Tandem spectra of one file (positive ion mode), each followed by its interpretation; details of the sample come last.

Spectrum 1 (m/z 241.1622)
strong (>30%): 241.1621 [C14H25OS+ (precursor)]
medium (5-30%): 81.0700 [C6H9+] 95.0856 [C7H11+] 109.1013 [C8H13+] 191.1798 [C14H23+ (loss of H2OS)]
weak (<5%): 55.0548 [C4H7+] 57.0704 [C4H9+] 62.9906 [CH3OS+] 67.0547 [C5H7+] 69.0702 [C5H9+] 71.0858 [C5H11+] 77.0060 [C2H5OS+] 79.0544 [C6H7+] 83.0858 [C6H11+] 91.0213 [C3H7OS+] 93.0700 [C7H9+] 97.1011 [C7H13+] 102.0912 107.0857 [C8H11+] 121.1013 [C9H13+] 123.1169 [C9H15+] 133.1017 [C10H13+] 135.1169 [C10H15+] 141.1272 [C9H17O+] 149.1328 [C11H17+ (loss of C3H8OS)] 163.1480 [C12H19+ (loss of C2H6OS)] 165.1638 [C12H21+ (loss of C2H4OS)] 181.1587 [C12H21O+ (loss of C2H4S)] 189.1642 [C14H21+ (loss of H4OS)] 209.0598 223.1699
Call: Likely formula C14H24OS ([M+H]+, ion C14H25OS+). It comes off at 3.6 min.

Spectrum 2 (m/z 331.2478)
strong (>30%): 67.0546 [C5H7+] 69.0703 [C5H9+] 79.0544 [C6H7+] 81.0700 [C6H9+] 85.1012 [C6H13+] 91.0544 [C7H7+] 93.0701 [C7H9+] 95.0856 [C7H11+] 105.0698 [C8H9+] 107.0858 [C8H11+] 109.1015 [C8H13+] 113.0962 [C7H13O+] 117.0702 [C9H9+] 119.0857 [C9H11+] 121.1013 [C9H13+] 133.1011 [C10H13+] 169.1041 277.2168 [C18H29O2+ (loss of 3 H2O)] 295.2261 [C18H31O3+ (loss of 2 H2O)]
medium (5-30%): 57.0704 [C4H9+] 74.0966 99.0806 [C6H11O+] 107.0489 [C7H7O+] 109.0649 [C7H9O+] 113.0600 [C6H9O2+] 121.0645 [C8H9O+] 123.0804 [C8H11O+] 125.0964 [C8H13O+] 131.0854 [C10H11+] 139.1116 [C9H15O+] 147.1167 [C11H15+] 149.0597 [C9H9O2+] 149.0963 [C10H13O+] 157.1028 215.1101 313.1778
Call: Best ion formula, uncertain: C18H35O5+. It comes off at 3.6 min.

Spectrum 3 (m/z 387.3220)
strong (>30%): 115.0867 [C5H11N2O+]
medium (5-30%): 70.0655 [C4H8N+] 83.0493 [C5H7O+] 116.0707 [C5H10NO2+] 175.0157 331.1306 351.3012 [C21H39N2O2+ (loss of 2 H2O)] 369.3116 [C21H41N2O3+ (loss of H2O)]
weak (<5%): 57.0704 69.0702 71.0495 [C4H7O+] 83.0857 97.0762 101.0599 113.0711 116.0901 133.0971 141.0660 157.0973 158.0814 227.0471 231.0784 275.0683 332.1342 333.2905 370.2948 387.3221 [C21H43N2O4+ (precursor)]
Call: Tentatively 3-hydroxyhexadecanoyl ornithine, CCCCCCCCCCCCCC(O)CC(=O)NC(CCCN)C(=O)O or a related isomer (C21H42N2O4, [M+H]+). It comes off at 3.8 min.
Chance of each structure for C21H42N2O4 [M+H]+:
54% 3-hydroxyhexadecanoyl ornithine, CCCCCCCCCCCCCC(O)CC(=O)NC(CCCN)C(=O)O
46% not listed

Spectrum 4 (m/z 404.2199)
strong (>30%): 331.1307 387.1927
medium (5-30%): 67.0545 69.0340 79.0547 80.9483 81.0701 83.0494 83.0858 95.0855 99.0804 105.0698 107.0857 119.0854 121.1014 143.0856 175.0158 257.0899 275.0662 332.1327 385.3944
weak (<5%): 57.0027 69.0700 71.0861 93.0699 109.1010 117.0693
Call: Likely metal adduct ion. It comes off at 3.8 min.

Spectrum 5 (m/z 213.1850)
strong (>30%): 57.0704 [C4H9+] 95.0855 [C7H11+] 109.1014 [C8H13+] 131.9301 137.1327 [C10H17+ (loss of C3H8O2)] 139.0757 149.1328 [C11H17+ (loss of C2H8O2)] 149.9407 151.1489 [C11H19+ (loss of C2H6O2)] 195.1380
medium (5-30%): 55.0549 [C4H7+] 59.0498 [C3H7O+] 67.0547 [C5H7+] 69.0702 [C5H9+] 81.0703 [C6H9+] 83.0496 [C5H7O+] 83.0857 [C6H11+] 88.0761 90.9032 93.0701 [C7H9+] 97.1014 [C7H13+] 107.0855 [C8H11+] 111.0447 111.0811 [C7H11O+] 121.1013 123.1169 [C9H15+ (loss of C4H10O2)] 125.0965 [C8H13O+ (loss of C5H12O)] 135.1173 [C10H15+ (loss of C3H10O2)] 139.1115 [C9H15O+ (loss of C4H10O)] 153.0916 167.1438 [C11H19O+ (loss of C2H6O)] 177.1645 [C13H21+ (loss of 2 H2O)] 213.1855 [C13H25O2+ (precursor)]
weak (<5%): 85.0651 [C5H9O+] 105.0699 [C8H9+] 167.9516
Call: Likely formula C13H24O2 ([M+H]+, ion C13H25O2+). It comes off at 3.7 min.

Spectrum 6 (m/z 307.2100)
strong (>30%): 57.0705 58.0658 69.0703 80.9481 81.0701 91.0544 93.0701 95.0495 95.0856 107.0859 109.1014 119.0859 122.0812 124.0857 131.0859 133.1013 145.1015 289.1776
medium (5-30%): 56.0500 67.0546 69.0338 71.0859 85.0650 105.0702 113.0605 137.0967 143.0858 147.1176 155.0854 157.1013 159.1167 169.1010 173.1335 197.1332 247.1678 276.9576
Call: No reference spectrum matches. No confident formula. Small ions: 173.1335 C13H17+, 159.1167 C12H15+, 147.1176 C11H15+, 145.1015 C11H13+, 137.0967 C9H13O+, 133.1013 C10H13+, 131.0859 C10H11+, 119.0859 C9H11+, 109.1014 C8H13+, 107.0859 C8H11+, 105.0702 C8H9+, 95.0856 C7H11+, 95.0495 C6H7O+, 93.0701 C7H9+, 91.0544 C7H7+, 81.0701 C6H9+, 71.0859 C5H11+, 69.0703 C5H9+, 67.0546 C5H7+, 58.0658 C3H8N+, 57.0705 C4H9+, 56.0500 C3H6N+. Commonly read as 91.0544 (benzyl or tropylium), though other structures fit. It comes off at 3.7 min.

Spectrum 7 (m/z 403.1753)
strong (>30%): 105.0700 [C8H9+] 119.0493 [C8H7O+] 121.0650 [C8H9O+]
medium (5-30%): 69.0339 [C4H5O+] 83.0494 [C5H7O+] 93.0700 [C7H9+] 111.0442 [C6H7O2+] 129.0548 [C6H9O3+] 137.0600 [C8H9O2+] 147.0654 [C6H11O4+] 265.1072 [C14H17O5+]
weak (<5%): 55.0548 57.0341 61.0289 81.0338 85.0287 87.0443 91.0392 91.0543 99.0443 109.0648 120.0525 267.1229 283.1169 387.1795
Call: Likely formula C22H26O7 ([M+H]+, ion C22H27O7+). It comes off at 3.5 min.
Chance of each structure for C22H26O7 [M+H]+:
15% Cc1ccc(C2OC3COC(c4ccc(CO)cc4)OC3C(C(O)CO)O2)cc1 (in silico)
85% not listed

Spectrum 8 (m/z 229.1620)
strong (>30%): 229.1623 [C13H25OS+ (precursor)]
medium (5-30%): 69.0703 [C5H9+] 77.0058 [C2H5OS+] 81.0701 [C6H9+] 83.0857 [C6H11+] 95.0856 [C7H11+] 97.0649 [C6H9O+] 97.1013 [C7H13+] 109.1013 [C8H13+] 115.0755 123.1169 [C9H15+]
weak (<5%): 55.0548 [C4H7+] 57.0703 [C4H9+] 59.0496 [C3H7O+] 62.9905 [CH3OS+] 67.0546 [C5H7+] 71.0858 [C5H11+] 91.0213 [C3H7OS+] 105.0369 [C4H9OS+] 111.1171 [C8H15+] 137.1329 [C10H17+ (loss of C3H8OS)] 179.1795 [C13H23+ (loss of H2OS)]
Call: Likely formula C13H24OS ([M+H]+, ion C13H25OS+). A better scan would help confirm this. It comes off at 3.6 min.

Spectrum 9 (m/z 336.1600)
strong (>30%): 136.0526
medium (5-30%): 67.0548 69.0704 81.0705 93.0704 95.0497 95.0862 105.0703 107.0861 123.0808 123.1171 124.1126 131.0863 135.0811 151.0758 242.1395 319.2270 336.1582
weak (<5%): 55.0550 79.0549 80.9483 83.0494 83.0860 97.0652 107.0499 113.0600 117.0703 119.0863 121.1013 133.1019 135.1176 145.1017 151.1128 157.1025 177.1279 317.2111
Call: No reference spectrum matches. Formula candidates: C21H22NO3+ (score 0.72, explains 90%). Under C21H22NO3+: fragments: 151.1128 C10H15O+, 151.0758 C9H11O2+, 145.1017 C11H13+, 135.1176 C10H15+, 135.0811 C9H11O+, 133.1019 C10H13+, 131.0863 C10H11+, 124.1126 C8H14N+, 123.1171 C9H15+, 123.0808 C8H11O+, 119.0863 C9H11+, 117.0703 C9H9+, 113.0600 C6H9O2+, 107.0861 C8H11+, 107.0499 C7H7O+, 105.0703 C8H9+, 97.0652 C6H9O+, 95.0862 C7H11+, 95.0497 C6H7O+, 93.0704 C7H9+, 83.0860 C6H11+, 83.0494 C5H7O+, 81.0705 C6H9+, 79.0549 C6H7+, 69.0704 C5H9+, 67.0548 C5H7+. It comes off at 3.8 min.

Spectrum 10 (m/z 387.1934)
strong (>30%): 175.0157 331.1307 [C17H19N2O5+ (loss of C4H8)]
medium (5-30%): 57.0704 [C4H9+] 70.0654 [C4H8N+] 71.0495 [C4H7O+] 83.0494 [C5H7O+] 101.0599 [C5H9O2+] 115.0867 [C5H11N2O+] 231.0786 275.0680 [C13H11N2O5+] 332.1339 387.1918 [C21H27N2O5+ (precursor)]
weak (<5%): 55.0547 81.0701 116.0706 147.1167 176.0188 181.0264 227.0474 276.0710 369.3133
Call: Best ion formula, uncertain: C21H27N2O5+. It comes off at 3.8 min.

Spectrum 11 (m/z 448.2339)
strong (>30%): 69.0703 [C5H9+] 83.0494 [C5H7O+] 97.0650 [C6H9O+] 101.0599 [C5H9O2+] 115.0756 [C6H11O2+] 119.0857 [C9H11+] 120.0891 133.0650 [C9H9O+]
medium (5-30%): 55.0550 [C4H7+] 69.0339 [C4H5O+] 107.0859 [C8H11+] 116.0793 129.0553 [C6H9O3+] 135.0805 [C9H11O+] 136.0842 155.0708 [C8H11O3+] 197.1183 [C11H17O3+] 215.1285 [C11H19O4+] 297.1346 [C15H21O6+]
weak (<5%): 70.0737 81.0706 84.0533 98.0684 102.0637 105.0702 108.0893 111.0451 121.0925 134.0685 147.0662 151.0760 216.1326 279.1217 281.1389 379.0750 416.2206
Call: Likely formula C24H30O7 ([M+NH4]+, ion C24H34NO7+). A better scan would help confirm this. It comes off at 3.9 min.

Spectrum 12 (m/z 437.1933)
strong (>30%): 83.0493 [C5H7O+] 115.0754 [C6H11O2+] 437.1940 [C24H30NaO6+ (precursor)]
medium (5-30%): 55.0547 [C4H7+] 59.0496 [C3H7O+] 69.0338 [C4H5O+] 69.0703 [C5H9+] 87.0442 [C4H7O2+] 97.0648 [C6H9O+] 101.0598 [C5H9O2+] 129.0910 [C7H13O2+] 169.0860 [C9H13O3+] 183.1020 [C10H15O3+]
weak (<5%): 57.0337 70.0735 71.0857 73.0649 80.9480 84.0524 93.0703 105.0546 [C4H9O3+] 116.0785 119.0704 [C5H11O3+] 121.1012 [C9H13+] 123.0801 123.1173 133.0859 133.1014 178.9753 187.0979 [C9H15O4+] 201.1125 [C10H17O4+] 215.1276 258.0488 379.1281
Call: Best ion formula, uncertain: C24H30NaO6+. A better scan would help confirm this. It comes off at 3.7 min.
Chance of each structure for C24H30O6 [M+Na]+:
24% Eplerenone, COC(=O)C1CC2=CC(=O)CCC2(C)C23OC2CC2(C)C(CCC24CCC(=O)O4)C13
4% Dimethyldibenzylidene sorbitol, Cc1ccc(C2OC3COC(c4ccc(C)c(C)c4)OC3C(C(O)CO)O2)cc1C
72% not listed

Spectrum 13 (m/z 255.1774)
strong (>30%): 255.1778 [C15H27OS+ (precursor)]
medium (5-30%): 81.0701 [C6H9+] 95.0856 [C7H11+] 109.1013 [C8H13+] 123.1169 [C9H15+] 149.1327 [C11H17+] 205.1951 [C15H25+ (loss of H2OS)]
weak (<5%): 55.0547 57.0704 [C4H9+] 67.0545 [C5H7+] 69.0702 [C5H9+] 71.0858 77.0059 [C2H5OS+] 79.0543 80.9481 82.0733 83.0857 [C6H11+] 85.1010 89.0597 91.0212 [C3H7OS+] 93.0699 [C7H9+] 97.1013 [C7H13+] 107.0855 [C8H11+] 115.0391 121.1012 [C9H13+] 124.1202 135.1172 [C10H15+] 137.1326 147.1176 163.1487 [C12H19+ (loss of C3H8OS)] 179.1791 [C13H23+ (loss of C2H4OS)] 195.1380 199.0960 237.1850
Call: Best ion formula, uncertain: C15H27OS+. It comes off at 3.9 min.

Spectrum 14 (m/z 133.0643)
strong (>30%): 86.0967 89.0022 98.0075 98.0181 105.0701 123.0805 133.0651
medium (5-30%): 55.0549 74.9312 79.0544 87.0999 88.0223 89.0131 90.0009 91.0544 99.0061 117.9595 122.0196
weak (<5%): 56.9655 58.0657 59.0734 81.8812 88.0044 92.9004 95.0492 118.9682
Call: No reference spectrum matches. No confident formula. Neutral losses: CO to 105.0701, C2H2O to 91.0544. Small ions: 105.0701 C8H9+, 91.0544 C7H7+, 86.0967 C5H12N+, 79.0544 C6H7+, 55.0549 C4H7+. Commonly read as 91.0544 (benzyl or tropylium), 86.0967 (leucine or isoleucine immonium), though other structures fit. It comes off at 3.8 min.

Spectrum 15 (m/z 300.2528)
strong (>30%): 58.0656 [C3H8N+] 67.0547 [C5H7+] 69.0703 [C5H9+] 81.0701 [C6H9+] 83.0493 [C5H7O+] 89.0599 93.0699 [C7H9+] 95.0856 [C7H11+] 101.0599 [C5H9O2+] 107.0855 [C8H11+] 109.1014 [C8H13+] 117.0698 [C9H9+] 121.1012 [C9H13+] 123.1169 [C9H15+] 133.0649 [C9H9O+] 145.1013 [C11H13+] 237.1858 [C15H25O2+ (loss of C2H9NO)] 254.2125 [C15H28NO2+ (loss of C2H6O)]
medium (5-30%): 55.0548 [C4H7+] 57.0705 [C4H9+] 79.0545 [C6H7+] 83.0856 [C6H11+] 97.0646 [C6H9O+] 105.0702 [C8H9+] 119.0854 [C9H11+] 129.0701 [C10H9+] 131.0857 [C10H11+] 133.1014 [C10H13+] 134.0681 135.1170 [C10H15+] 140.1433 [C9H18N+] 157.1013 [C12H13+] 159.1169 [C12H15+] 219.1752 [C15H23O+ (loss of C2H11NO2)] 265.1797 269.1288
Call: Best ion formula, uncertain: C17H34NO3+. It comes off at 3.7 min.

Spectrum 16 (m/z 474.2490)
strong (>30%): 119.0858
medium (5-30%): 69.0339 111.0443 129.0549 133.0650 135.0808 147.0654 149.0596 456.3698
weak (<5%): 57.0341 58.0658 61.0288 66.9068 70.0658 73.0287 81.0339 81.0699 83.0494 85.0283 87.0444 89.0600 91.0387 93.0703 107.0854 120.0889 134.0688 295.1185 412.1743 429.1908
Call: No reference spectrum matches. Formula candidates: C26H36NO7+ (score 0.47, explains 92%). Small ions: 119.0858 C9H11+, 69.0339 C4H5O+. It comes off at 3.5 min.

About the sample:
Source given for the study: environmental samples
MS platform: Q Exactive
Preparation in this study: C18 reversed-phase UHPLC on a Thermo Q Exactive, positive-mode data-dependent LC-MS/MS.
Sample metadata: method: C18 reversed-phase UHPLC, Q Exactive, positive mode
Data set: EMP 500 Metabolomics
Accession: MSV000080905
